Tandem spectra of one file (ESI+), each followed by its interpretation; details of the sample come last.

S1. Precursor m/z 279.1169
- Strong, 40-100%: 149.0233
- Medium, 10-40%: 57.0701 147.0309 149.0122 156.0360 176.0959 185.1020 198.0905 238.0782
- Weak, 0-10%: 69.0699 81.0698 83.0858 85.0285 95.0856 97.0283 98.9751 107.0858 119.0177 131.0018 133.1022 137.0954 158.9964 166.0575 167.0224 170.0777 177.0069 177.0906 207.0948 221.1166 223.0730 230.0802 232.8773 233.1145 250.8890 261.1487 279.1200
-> Fragments with one fitting formula: 95.0856 C7H11+, 69.0699 C5H9+, 57.0701 C4H9+. It comes off at 410 s.

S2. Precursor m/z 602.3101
- Strong, 40-100%: 162.0216 [C5H8NO3S+] 277.2158 [C18H29O2+]
- Medium, 10-40%: 215.1282 [C11H19O4+]
- Weak, 0-10%: 89.0597 [C4H9O2+] 107.0858 [C8H11+] 109.1013 [C8H13+] 121.1016 [C9H13+] 130.0400 [C7H4N3+] 135.1170 [C10H15+] 149.1327 [C11H17+] 161.0544 163.9438 179.0492 231.0448 235.1684 259.2061 [C18H27O+] 263.0270 275.2010 [C18H27O2+] 307.1733 [C18H27O2S+] 395.9527 402.8952 455.2557 527.2784 [C26H43N2O7S+ (loss of C2H5NO2)]
-> Tentative composition C28H48N3O9S+. The call may need more than this one scan. (p = 0.77). It comes off at 417 s.

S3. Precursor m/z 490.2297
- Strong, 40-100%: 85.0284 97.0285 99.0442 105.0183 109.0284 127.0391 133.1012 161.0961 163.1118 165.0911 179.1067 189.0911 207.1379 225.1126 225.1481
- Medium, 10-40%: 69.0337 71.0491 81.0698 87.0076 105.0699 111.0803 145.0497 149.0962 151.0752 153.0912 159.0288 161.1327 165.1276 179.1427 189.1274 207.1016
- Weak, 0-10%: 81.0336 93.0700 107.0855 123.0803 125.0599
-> Fragments with one fitting formula: 165.1276 C11H17O+, 165.0911 C10H13O2+, 163.1118 C11H15O+, 161.1327 C12H17+, 159.0288 C6H7O5+, 153.0912 C9H13O2+, 149.0962 C10H13O+, 145.0497 C6H9O4+, 133.1012 C10H13+, 127.0391 C6H7O3+, 125.0599 C7H9O2+, 123.0803 C8H11O+, 111.0803 C7H11O+, 109.0284 C6H5O2+, 107.0855 C8H11+, 105.0699 C8H9+, 105.0183 C3H5O4+, 99.0442 C5H7O2+, 97.0285 C5H5O2+, 93.0700 C7H9+, 87.0076 C3H3O3+, 85.0284 C4H5O2+, 81.0698 C6H9+, 81.0336 C5H5O+, 71.0491 C4H7O+, 69.0337 C4H5O+. It comes off at 369 s.

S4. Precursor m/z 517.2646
- Strong, 40-100%: 109.0649 [C7H9O+] 217.1587 [C15H21O+]
- Medium, 10-40%: 81.0699 [C6H9+] 107.0856 [C8H11+] 153.0911 [C9H13O2+] 165.0911 [C10H13O2+] 173.1326 [C13H17+] 181.0860 [C10H13O3+] 199.1482 [C15H19+] 201.1638 [C15H21+] 245.1536 [C16H21O2+] 337.2010 [C19H29O5+]
- Weak, 0-10%: 79.0542 [C6H7+] 85.0284 [C4H5O2+] 93.0700 [C7H9+] 95.0857 [C7H11+] 105.0699 [C8H9+] 117.0699 [C9H9+] 119.0856 [C9H11+] 121.0648 [C8H9O+] 123.0804 [C8H11O+] 125.0962 [C8H13O+] 131.0856 [C10H11+] 133.1012 [C10H13+] 135.0805 [C9H11O+] 137.0961 [C9H13O+] 145.1010 [C11H13+] 147.0804 [C10H11O+] 149.0963 [C10H13O+] 157.1013 [C12H13+] 161.0961 [C11H13O+] 183.1018 [C10H15O3+] 189.1637 [C14H21+] 227.1433 [C16H19O+] 263.1641 [C16H23O3+] 319.1904 [C19H27O4+]
-> Likely formula C25H40O11 ([M+H]+, ion C25H41O11+). (p = 0.76). It comes off at 394 s.

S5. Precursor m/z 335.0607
- Strong, 40-100%: 109.0285 [C6H5O2+] 127.0391 [C6H7O3+]
- Medium, 10-40%: 69.0337 [C4H5O+] 81.0336 [C5H5O+] 85.0285 [C4H5O2+] 87.0077 [C3H3O3+] 97.0284 [C5H5O2+] 99.0443 [C5H7O2+] 105.0183 [C3H5O4+] 129.0182 [C5H5O4+] 174.0399
- Weak, 0-10%: 53.0387 55.0866 58.9296 71.0491 130.0646 144.0804 145.0496 147.0288 [C5H7O5+] 149.0241 156.0295 159.0290 162.0372 213.0391 [C9H9O6+] 231.0495 [C9H11O7+]
-> Tentative composition C12H15O11+. (p = 0.75). It comes off at 374 s.

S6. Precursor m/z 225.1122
- Strong, 40-100%: 93.0700 [C7H9+] 121.1012 [C9H13+] 133.1013 [C10H13+ (loss of C2H4O4)] 161.0961 [C11H13O+ (loss of CH2O2 + H2O)] 163.1118 [C11H15O+ (loss of CH2O3)] 175.0390 207.0651
- Medium, 10-40%: 69.0699 [C5H9+] 81.0699 [C6H9+] 95.0857 [C7H11+] 99.0441 [C5H7O2+] 105.0700 [C8H9+] 107.0855 [C8H11+] 109.1013 [C8H13+] 111.0805 [C7H11O+] 119.0857 [C9H11+] 123.0805 [C8H11O+] 123.1171 [C9H15+] 125.0597 [C7H9O2+] 137.0600 [C8H9O2+ (loss of C4H8O2)] 139.1118 [C9H15O+ (loss of C3H2O3)] 147.0438 [C9H7O2+ (loss of C3H10O2)] 147.1173 [C11H15+ (loss of CH2O4)] 151.0757 [C9H11O2+ (loss of C3H6O2)] 179.1069 [C11H15O2+ (loss of CH2O2)] 181.1225 [C11H17O2+ (loss of CO2)] 189.0909 [C12H13O2+ (loss of 2 H2O)] 189.1275 207.1381
- Weak, 0-10%: 97.0649 [C6H9O+] 109.0648 [C7H9O+] 111.1168 [C8H15+] 119.0494 [C8H7O+] 133.0650 [C9H9O+ (loss of C3H8O3)] 135.1168 [C10H15+ (loss of C2H2O4)] 151.1120 [C10H15O+ (loss of C2H2O3)]
-> Likely formula C12H16O4 ([M+H]+, ion C12H17O4+). (p = 0.84). It comes off at 404 s.

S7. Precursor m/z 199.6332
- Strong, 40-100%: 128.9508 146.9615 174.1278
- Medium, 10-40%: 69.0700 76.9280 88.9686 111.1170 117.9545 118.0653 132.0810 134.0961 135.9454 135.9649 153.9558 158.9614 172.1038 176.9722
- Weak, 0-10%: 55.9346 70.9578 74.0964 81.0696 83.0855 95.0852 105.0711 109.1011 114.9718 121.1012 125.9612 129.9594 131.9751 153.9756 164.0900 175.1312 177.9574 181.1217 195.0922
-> No annotation. It comes off at 408 s.

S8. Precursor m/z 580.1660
- Strong, 40-100%: 275.0550 [C14H11O6+] 383.1127 [C21H19O7+]
- Medium, 10-40%: 265.0860 [C17H13O3+] 297.1123 [C18H17O4+] 325.1071 [C19H17O5+] 351.0864 [C20H15O6+] 369.0967 [C20H17O7+]
- Weak, 0-10%: 123.0438 155.0702 219.0805 231.0654 [C13H11O4+] 233.0595 237.0913 [C16H13O2+] 260.0314 263.0706 [C17H11O3+] 291.0661 293.0809 [C18H13O4+] 323.0909 [C19H15O5+] 337.0705 341.1012 342.1099 357.1326 [C20H21O6+] 373.0552 401.1239
-> Tentative composition C26H30NO14+. (p = 0.58). It comes off at 377 s.

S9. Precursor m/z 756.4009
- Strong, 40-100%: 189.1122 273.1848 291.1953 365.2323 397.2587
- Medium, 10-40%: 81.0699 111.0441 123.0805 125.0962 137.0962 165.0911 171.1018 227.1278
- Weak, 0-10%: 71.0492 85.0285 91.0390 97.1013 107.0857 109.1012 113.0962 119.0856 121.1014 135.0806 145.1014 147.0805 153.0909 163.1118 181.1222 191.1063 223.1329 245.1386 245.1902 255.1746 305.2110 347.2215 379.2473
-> Candidate ion formulas, none certain: C34H62NO17+ 0.84. The first would be C34H58O17 as [M+NH4]+. Under C34H62NO17+: assigned ions: 397.2587 C22H37O6+, 379.2473 C22H35O5+, 365.2323 C21H33O5+, 347.2215 C21H31O4+, 305.2110 C19H29O3+, 291.1953 C18H27O3+, 273.1848 C18H25O2+, 255.1746 C18H23O+, 245.1902 C17H25O+, 245.1386 C12H21O5+, 227.1278 C12H19O4+, 223.1329 C13H19O3+, 191.1063 C12H15O2+, 189.1122 C9H17O4+, 181.1222 C11H17O2+, 171.1018 C9H15O3+, 165.0911 C10H13O2+, 163.1118 C11H15O+, 153.0909 C9H13O2+, 147.0805 C10H11O+, 145.1014 C11H13+, 137.0962 C9H13O+, 135.0806 C9H11O+, 125.0962 C8H13O+, 123.0805 C8H11O+, 121.1014 C9H13+, 119.0856 C9H11+, 113.0962 C7H13O+, 111.0441 C6H7O2+, 109.1012 C8H13+, 107.0857 C8H11+, 97.1013 C7H13+, 91.0390 C3H7O3+, 85.0285 C4H5O2+, 81.0699 C6H9+, 71.0492 C4H7O+. It comes off at 404 s.

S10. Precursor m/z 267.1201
- Strong, 40-100%: 267.1203 [C12H20NaO5+ precursor]
- Medium, 10-40%: 194.0966 209.0785 [C9H14NaO4+ (loss of C3H6O)]
- Weak, 0-10%: 69.0336 [C4H5O+] 93.0698 [C7H9+] 121.0649 [C8H9O+] 193.0841 [C9H14NaO3+ (loss of C3H6O2)] 235.0942 [C11H16NaO4+ (loss of CH4O)] 249.1094 [C12H18NaO4+ (loss of H2O)]
-> Tentative composition C12H20NaO5+. (p = 0.68). It comes off at 374 s.

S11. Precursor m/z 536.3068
- Strong, 40-100%: 145.1013 [C11H13+] 229.1588 [C16H21O+] 247.1693 [C16H23O2+] 321.2061
- Medium, 10-40%: 69.0700 [C5H9+] 93.0700 [C7H9+] 95.0856 [C7H11+] 97.0649 [C6H9O+] 107.0856 [C8H11+] 119.0856 [C9H11+] 121.1013 [C9H13+] 131.0855 [C10H11+] 133.1012 [C10H13+] 135.0806 [C9H11O+] 143.0704 [C7H11O3+] 147.1169 [C11H15+] 149.0962 [C10H13O+] 157.1014 [C12H13+] 169.1012 [C13H13+] 173.1325 [C13H17+] 175.1119 [C12H15O+] 183.1165 [C14H15+] 185.1328 [C14H17+] 187.1483 [C14H19+] 201.1639 [C15H21+] 211.1483 [C16H19+] 217.1069 [C10H17O5+]
- Weak, 0-10%: 79.0543 [C6H7+] 81.0700 [C6H9+] 119.0339 [C4H7O4+] 159.1169 [C12H15+] 161.0811 [C7H13O4+] 163.1120 [C11H15O+] 187.1122 [C13H15O+] 203.1796 [C15H23+] 303.1953
-> Likely formula C25H42O11 ([M+NH4]+, ion C25H46NO11+). (p = 0.99). It comes off at 388 s.

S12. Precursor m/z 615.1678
- Strong, 40-100%: 207.0653 [C11H11O4+] 229.0472 [C11H10NaO4+] 391.1001 [C17H20NaO9+]
- Weak, 0-10%: 69.0336 86.0964 127.0389 [C6H7O3+] 167.0316 175.0393 [C10H7O3+] 247.0590 351.1066 373.0904 [C17H18NaO8+] 431.0579
-> Tentatively Disinapoyl Hexoside, COc1cc(C=CC(=O)OC2OC(CO)C(O)C(O)C2OC(=O)C=Cc2cc(OC)c(O)c(OC)c2)cc(OC)c1O or a related isomer (C28H32O14, [M+Na]+). Likely class: Cinnamic acids and derivatives. (p = 0.68). It comes off at 371 s.
Chance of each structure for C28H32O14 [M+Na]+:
- Disinapoyl Hexoside, COc1cc(C=CC(=O)OC2OC(CO)C(O)C(O)C2OC(=O)C=Cc2cc(OC)c(O)c(OC)c2)cc(OC)c1O: 0.68
- COc1cc(C=CC(=O)OC2OC(CO)C(O)C(OC(=O)C=Cc3cc(OC)c(O)c(OC)c3)C2O)cc(OC)c1O: 0.13
- COc1cc(C=CC(=O)OCC2OC(OC(=O)C=Cc3cc(OC)c(O)c(OC)c3)C(O)C(O)C2O)cc(OC)c1O: 0.04
- something else: 0.15

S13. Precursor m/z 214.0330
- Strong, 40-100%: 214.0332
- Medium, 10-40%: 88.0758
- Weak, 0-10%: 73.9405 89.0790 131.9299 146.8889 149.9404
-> Composition C7H13NNaOS2+; not identified further. Another ion of the same compound would help confirm this. It comes off at 366 s.

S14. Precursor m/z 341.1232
- Strong, 40-100%: 99.0441 [C5H7O2+] 105.0700 [C8H9+] 133.1013 [C10H13+] 161.0960 [C11H13O+]
- Medium, 10-40%: 71.0493 [C4H7O+] 133.0650 [C9H9O+] 163.1118 [C11H15O+] 179.1066 [C11H15O2+]
- Weak, 0-10%: 91.0540 93.0701 98.9408 109.1018 110.0549 119.0856 123.0807 125.1601 138.1028 144.8886 145.1015 151.0760 151.1125 175.0393 [C10H7O3+] 189.0908 [C12H13O2+] 207.0661 [C11H11O4+] 229.1428 234.7776
-> Tentative composition C16H21O8+. (p = 0.65). It comes off at 404 s.

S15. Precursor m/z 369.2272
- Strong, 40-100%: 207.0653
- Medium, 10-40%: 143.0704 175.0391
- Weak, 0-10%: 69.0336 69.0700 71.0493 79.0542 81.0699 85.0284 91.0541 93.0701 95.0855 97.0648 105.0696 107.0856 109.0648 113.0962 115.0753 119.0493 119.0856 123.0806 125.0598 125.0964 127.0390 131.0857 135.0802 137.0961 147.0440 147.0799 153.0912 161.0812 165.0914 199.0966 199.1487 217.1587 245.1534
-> Candidate ion formulas, none certain: C20H33O6+ 0.59. Under C20H33O6+: assigned ions: 175.0391 C10H7O3+, 161.0812 C7H13O4+, 153.0912 C9H13O2+, 143.0704 C7H11O3+, 137.0961 C9H13O+, 127.0390 C6H7O3+, 125.0598 C7H9O2+, 123.0806 C8H11O+, 107.0856 C8H11+, 97.0648 C6H9O+, 81.0699 C6H9+, 69.0700 C5H9+, 69.0336 C4H5O+. It comes off at 385 s.

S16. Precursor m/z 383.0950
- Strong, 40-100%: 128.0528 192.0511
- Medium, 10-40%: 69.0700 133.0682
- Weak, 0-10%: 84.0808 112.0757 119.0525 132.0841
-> Possibly a dimer of the ion at 192.0511. Fragments with one fitting formula: 69.0700 C5H9+. It comes off at 366 s.

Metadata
Source: Arabidopsis thaliana
Acquired on: Q Exactive
Genotype: tt4-2 mutant
Data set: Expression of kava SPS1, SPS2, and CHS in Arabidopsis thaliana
